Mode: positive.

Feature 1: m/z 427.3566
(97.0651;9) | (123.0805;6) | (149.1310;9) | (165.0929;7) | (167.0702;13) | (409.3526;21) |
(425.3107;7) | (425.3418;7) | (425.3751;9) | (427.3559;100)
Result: Best ion formula, uncertain: C29H47O2+. Elutes at 656 s.

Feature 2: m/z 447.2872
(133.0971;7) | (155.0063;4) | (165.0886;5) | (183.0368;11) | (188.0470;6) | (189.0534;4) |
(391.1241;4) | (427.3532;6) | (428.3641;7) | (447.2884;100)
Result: Low-mass fragments fit 133.0971 C5H13N2O2+. Formula: undetermined. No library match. Elutes at 656 s.

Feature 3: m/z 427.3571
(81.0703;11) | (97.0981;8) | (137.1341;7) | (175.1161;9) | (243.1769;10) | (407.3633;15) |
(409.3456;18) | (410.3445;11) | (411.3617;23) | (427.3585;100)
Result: Ion formula C29H47O2+; adduct and structure open. Elutes at 658 s.

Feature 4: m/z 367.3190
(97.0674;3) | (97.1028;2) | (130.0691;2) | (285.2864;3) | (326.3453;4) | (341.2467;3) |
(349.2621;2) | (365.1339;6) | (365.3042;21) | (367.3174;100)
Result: Best ion formula, uncertain: C21H44NaO3+. A better scan would help confirm this. Elutes at 660 s.

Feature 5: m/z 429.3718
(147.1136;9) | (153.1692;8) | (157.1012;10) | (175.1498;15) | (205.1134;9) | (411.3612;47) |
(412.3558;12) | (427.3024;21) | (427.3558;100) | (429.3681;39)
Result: Ion formula C29H49O2+; adduct and structure open. Elutes at 660 s.

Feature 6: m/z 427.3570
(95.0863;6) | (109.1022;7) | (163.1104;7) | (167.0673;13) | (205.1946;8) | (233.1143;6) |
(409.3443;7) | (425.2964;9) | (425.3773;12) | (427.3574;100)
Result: Best ion formula, uncertain: C29H47O2+. Elutes at 656 s.

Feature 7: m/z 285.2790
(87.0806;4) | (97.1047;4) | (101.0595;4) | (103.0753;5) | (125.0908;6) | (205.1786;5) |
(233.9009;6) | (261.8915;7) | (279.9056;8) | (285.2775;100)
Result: Ion formula C18H37O2+; adduct and structure open. A better scan would help confirm this. Elutes at 660 s.

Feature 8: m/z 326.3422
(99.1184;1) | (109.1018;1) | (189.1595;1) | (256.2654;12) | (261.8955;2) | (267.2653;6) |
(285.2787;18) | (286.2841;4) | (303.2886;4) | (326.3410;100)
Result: Ion formula C21H44NO+; adduct and structure open. A better scan would help confirm this. Elutes at 660 s.

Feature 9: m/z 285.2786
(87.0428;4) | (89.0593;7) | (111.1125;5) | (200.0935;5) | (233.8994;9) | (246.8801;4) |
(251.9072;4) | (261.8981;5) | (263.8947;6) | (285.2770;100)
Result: Best ion formula, uncertain: C18H37O2+. Elutes at 659 s.

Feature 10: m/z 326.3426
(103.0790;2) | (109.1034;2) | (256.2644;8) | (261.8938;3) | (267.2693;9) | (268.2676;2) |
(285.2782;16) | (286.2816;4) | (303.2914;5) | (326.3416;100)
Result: Ion formula C21H44NO+; adduct and structure open. A better scan would help confirm this. Elutes at 659 s.

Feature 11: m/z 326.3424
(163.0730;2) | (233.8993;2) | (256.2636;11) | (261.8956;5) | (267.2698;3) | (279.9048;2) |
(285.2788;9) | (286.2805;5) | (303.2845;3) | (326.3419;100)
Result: Best ion formula, uncertain: C21H44NO+. A better scan would help confirm this. Elutes at 658 s.

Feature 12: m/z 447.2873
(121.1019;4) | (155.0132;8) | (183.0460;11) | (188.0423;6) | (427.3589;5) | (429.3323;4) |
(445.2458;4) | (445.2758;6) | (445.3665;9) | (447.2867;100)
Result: Formula: undetermined. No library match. Elutes at 657 s.

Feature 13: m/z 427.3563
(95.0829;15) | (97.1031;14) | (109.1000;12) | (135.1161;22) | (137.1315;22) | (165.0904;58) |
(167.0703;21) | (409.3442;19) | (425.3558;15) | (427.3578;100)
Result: Ion formula C29H47O2+; adduct and structure open. Elutes at 655 s.

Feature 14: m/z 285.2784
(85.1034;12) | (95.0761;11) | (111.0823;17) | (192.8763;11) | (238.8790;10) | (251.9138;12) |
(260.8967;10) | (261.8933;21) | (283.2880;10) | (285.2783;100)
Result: Best ion formula, uncertain: C18H37O2+. Elutes at 658 s.

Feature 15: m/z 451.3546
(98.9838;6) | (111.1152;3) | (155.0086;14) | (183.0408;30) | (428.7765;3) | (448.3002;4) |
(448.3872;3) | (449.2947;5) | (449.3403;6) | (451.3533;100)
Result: Ion formula C29H48NaO2+; adduct and structure open. Another ion of the same compound would help confirm this. Elutes at 659 s.

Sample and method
Sample origin: Mus musculus
MS platform: Bruker impact HD (Q-TOF)
Material: feces
Time: embryonic day 17.5
Data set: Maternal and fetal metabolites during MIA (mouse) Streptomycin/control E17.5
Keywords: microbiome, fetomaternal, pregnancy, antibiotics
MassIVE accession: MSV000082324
